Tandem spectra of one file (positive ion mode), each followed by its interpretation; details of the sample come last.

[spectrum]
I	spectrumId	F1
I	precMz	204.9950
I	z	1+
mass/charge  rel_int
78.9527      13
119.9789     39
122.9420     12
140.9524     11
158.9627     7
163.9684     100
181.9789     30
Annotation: Likely inorganic or metal-containing ion. Estimated probability 0.80. It comes off at 0.1 min.

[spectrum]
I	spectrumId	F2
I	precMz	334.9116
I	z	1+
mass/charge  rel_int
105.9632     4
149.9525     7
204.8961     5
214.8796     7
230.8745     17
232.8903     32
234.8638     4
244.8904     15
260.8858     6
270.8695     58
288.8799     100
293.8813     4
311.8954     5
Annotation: Likely inorganic or metal-containing ion. Estimated probability 0.80. It comes off at 0.3 min.

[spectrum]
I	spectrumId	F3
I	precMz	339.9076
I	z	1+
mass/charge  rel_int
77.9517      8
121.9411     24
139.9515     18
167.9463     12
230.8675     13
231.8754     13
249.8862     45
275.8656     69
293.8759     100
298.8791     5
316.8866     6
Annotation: Likely inorganic or metal-containing ion. Estimated probability 0.80. It comes off at 0.3 min.

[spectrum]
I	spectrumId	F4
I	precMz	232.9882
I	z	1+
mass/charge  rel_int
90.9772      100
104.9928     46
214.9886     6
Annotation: Ranked ion formulas (unconfirmed): C4H10O7PS+ (score 0.12, explains 77%). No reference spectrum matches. It comes off at 0.9 min.

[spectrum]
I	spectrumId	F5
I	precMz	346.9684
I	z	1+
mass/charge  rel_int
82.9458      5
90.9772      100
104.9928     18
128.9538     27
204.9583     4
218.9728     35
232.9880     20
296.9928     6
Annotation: Likely inorganic or metal-containing ion. Estimated probability 0.80. It comes off at 0.9 min.

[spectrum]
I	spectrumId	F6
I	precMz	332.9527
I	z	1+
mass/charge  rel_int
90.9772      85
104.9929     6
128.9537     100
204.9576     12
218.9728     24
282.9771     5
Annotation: Likely inorganic or metal-containing ion. Estimated probability 0.65. It comes off at 0.9 min.

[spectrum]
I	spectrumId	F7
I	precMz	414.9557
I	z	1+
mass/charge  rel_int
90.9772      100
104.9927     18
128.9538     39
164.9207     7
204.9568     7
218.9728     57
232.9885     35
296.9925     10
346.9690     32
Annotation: Likely inorganic or metal-containing ion. Estimated probability 0.80. It comes off at 0.9 min.

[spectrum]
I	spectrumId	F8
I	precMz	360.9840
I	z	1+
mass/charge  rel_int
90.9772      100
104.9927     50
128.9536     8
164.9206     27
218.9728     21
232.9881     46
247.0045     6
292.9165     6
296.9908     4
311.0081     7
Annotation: Likely inorganic or metal-containing ion. Estimated probability 0.80. It comes off at 0.9 min.

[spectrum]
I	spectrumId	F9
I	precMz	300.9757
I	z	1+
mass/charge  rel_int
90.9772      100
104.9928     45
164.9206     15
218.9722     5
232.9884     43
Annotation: Likely inorganic or metal-containing ion. Estimated probability 0.80. It comes off at 0.9 min.

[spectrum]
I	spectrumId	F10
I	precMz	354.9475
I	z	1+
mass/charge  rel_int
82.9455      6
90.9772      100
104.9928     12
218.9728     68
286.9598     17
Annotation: Likely inorganic or metal-containing ion. Estimated probability 0.80. It comes off at 0.9 min.

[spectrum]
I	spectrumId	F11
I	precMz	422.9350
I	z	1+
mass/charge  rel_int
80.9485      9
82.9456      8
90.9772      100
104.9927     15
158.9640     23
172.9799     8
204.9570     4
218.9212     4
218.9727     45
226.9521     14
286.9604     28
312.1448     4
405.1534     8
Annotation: Likely inorganic or metal-containing ion. Estimated probability 0.80. It comes off at 0.9 min.

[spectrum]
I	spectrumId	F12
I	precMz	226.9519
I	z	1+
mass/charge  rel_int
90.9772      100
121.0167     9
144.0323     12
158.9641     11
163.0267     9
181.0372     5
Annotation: Likely inorganic or metal-containing ion. Estimated probability 0.80. It comes off at 0.9 min.

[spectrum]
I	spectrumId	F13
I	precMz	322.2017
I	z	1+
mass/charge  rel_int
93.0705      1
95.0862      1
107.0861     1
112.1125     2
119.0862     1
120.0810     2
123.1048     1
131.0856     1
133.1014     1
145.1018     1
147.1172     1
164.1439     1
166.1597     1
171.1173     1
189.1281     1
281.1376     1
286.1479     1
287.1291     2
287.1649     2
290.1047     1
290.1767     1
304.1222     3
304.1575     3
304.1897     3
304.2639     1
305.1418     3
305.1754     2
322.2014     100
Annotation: Ion formula probably C18H28NO4+. Estimated probability 0.69. It comes off at 0.9 min.
Peak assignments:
93.0705 C7H9+
95.0862 C7H11+
107.0861 C8H11+
112.1125 C7H14N+
119.0862 C9H11+
120.0810 C8H10N+
131.0856 C10H11+ (C8H17NO4 lost)
133.1014 C10H13+ (C8H15NO4 lost)
145.1018 C11H13+ (C7H15NO4 lost)
147.1172 C11H15+ (C7H13NO4 lost)
164.1439 C11H18N+ (C7H10O4 lost)
166.1597 C11H20N+ (C7H8O4 lost)
171.1173 C13H15+ (C5H13NO4 lost)
189.1281 C13H17O+ (C5H11NO3 lost)
287.1649 C18H23O3+ (H2O + NH3 lost)
290.1767 C17H24NO3+ (CH4O lost)
305.1754 C18H25O4+ (NH3 lost)
322.2014 precursor

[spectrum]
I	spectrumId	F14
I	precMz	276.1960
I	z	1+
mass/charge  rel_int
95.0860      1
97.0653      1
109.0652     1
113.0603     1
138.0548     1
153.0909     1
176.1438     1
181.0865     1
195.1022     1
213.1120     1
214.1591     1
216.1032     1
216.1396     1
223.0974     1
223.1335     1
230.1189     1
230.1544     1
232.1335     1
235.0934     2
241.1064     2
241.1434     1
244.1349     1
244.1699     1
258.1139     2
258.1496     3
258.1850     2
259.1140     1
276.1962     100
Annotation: Ion formula probably C17H26NO2+. This ion alone may not settle the call. It comes off at 0.9 min.

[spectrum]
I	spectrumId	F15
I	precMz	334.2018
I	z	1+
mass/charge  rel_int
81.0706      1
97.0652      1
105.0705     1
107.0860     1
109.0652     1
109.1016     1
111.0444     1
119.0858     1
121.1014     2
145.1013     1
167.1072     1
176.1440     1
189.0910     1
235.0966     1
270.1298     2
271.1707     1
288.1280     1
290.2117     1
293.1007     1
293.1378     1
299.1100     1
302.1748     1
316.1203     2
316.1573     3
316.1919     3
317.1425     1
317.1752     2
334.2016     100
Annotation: Ion formula probably C19H28NO4+. Estimated probability 0.74. It comes off at 1.0 min.
Peak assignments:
81.0706 C6H9+
97.0652 C6H9O+
105.0705 C8H9+
107.0860 C8H11+
109.0652 C7H9O+
109.1016 C8H13+
111.0444 C6H7O2+
119.0858 C9H11+
145.1013 C11H13+ (C8H15NO4 lost)
167.1072 C10H15O2+ (C9H13NO2 lost)
176.1440 C12H18N+ (C7H10O4 lost)
189.0910 C12H13O2+ (C7H15NO2 lost)
235.0966 C13H15O4+ (C6H13N lost)
271.1707 C18H23O2+ (CH5NO2 lost)
290.2117 C18H28NO2+ (CO2 lost)
316.1919 C19H26NO3+ (H2O lost)
317.1752 C19H25O4+ (NH3 lost)
334.2016 precursor

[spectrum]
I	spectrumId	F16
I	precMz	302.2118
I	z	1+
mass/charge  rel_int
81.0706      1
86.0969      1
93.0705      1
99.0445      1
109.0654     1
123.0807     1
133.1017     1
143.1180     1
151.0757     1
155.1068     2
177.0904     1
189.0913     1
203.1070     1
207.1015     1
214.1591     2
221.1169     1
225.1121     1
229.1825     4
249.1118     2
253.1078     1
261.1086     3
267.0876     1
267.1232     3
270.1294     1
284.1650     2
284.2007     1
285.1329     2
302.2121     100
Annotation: Low-mass fragments fit 155.1068 C9H15O2+, 133.1017 C10H13+, 123.0807 C8H11O+, 109.0654 C7H9O+, 99.0445 C5H7O2+, 93.0705 C7H9+, 86.0969 C5H12N+, 81.0706 C6H9+. Commonly read as 86.0969 (leucine or isoleucine immonium), though other structures fit. Formula: undetermined. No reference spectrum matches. It comes off at 1.0 min.

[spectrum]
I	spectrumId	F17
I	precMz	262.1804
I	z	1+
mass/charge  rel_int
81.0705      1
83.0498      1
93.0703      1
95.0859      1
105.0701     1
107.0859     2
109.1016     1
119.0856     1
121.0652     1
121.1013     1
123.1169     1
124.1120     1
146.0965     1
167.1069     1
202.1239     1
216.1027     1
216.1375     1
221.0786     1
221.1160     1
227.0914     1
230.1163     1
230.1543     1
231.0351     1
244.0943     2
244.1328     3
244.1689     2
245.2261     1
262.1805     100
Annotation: Ion formula probably C16H24NO2+. Estimated probability 0.70. It comes off at 1.0 min.
Peak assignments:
81.0705 C6H9+ (C10H15NO2 lost)
83.0498 C5H7O+ (C11H17NO lost)
93.0703 C7H9+ (C9H15NO2 lost)
95.0859 C7H11+ (C9H13NO2 lost)
105.0701 C8H9+ (C8H15NO2 lost)
107.0859 C8H11+ (C8H13NO2 lost)
109.1016 C8H13+ (C8H11NO2 lost)
119.0856 C9H11+ (C7H13NO2 lost)
121.0652 C8H9O+ (C8H15NO lost)
123.1169 C9H15+ (C7H9NO2 lost)
124.1120 C8H14N+ (C8H10O2 lost)
146.0965 C10H12N+ (C6H12O2 lost)
167.1069 C10H15O2+ (C6H9N lost)
202.1239 C13H16NO+ (C3H8O lost)
230.1543 C15H20NO+ (CH4O lost)
262.1805 precursor

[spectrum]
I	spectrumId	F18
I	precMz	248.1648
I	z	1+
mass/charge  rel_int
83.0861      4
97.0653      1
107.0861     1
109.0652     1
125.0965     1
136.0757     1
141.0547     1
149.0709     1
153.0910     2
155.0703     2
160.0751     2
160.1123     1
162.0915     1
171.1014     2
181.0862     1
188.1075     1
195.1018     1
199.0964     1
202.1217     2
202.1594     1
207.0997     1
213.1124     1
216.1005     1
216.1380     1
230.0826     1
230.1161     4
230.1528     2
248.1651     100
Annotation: Ion formula probably C15H22NO2+. It comes off at 1.0 min.

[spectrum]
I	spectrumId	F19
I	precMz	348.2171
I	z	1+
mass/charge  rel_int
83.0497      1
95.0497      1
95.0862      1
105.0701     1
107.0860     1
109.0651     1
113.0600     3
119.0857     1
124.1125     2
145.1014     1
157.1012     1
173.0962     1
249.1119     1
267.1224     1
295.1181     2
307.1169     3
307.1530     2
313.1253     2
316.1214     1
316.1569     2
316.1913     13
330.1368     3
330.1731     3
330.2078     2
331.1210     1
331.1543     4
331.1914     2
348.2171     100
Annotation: Composition C20H30NO4+; not identified further. It comes off at 1.0 min.

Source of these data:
Source given for the study: environmental samples
Acquired on: Q Exactive
Preparation in this study: Solid-phase extracted (PPL) seawater DOM; native spray infusion with or without metal mix (Fe) addition; Q Exactive.
Sample: setting: California Current Ecosystem surface seawater; material: surface seawater DOM (PPL extract); method: native electrospray, Q Exactive; treatment: metal mix added
Dataset: CCE 2017 Functional Metabolomics II (Native Spray - Metal Addition)
Tags: DOM, Native ESI, Functional Metabolomics
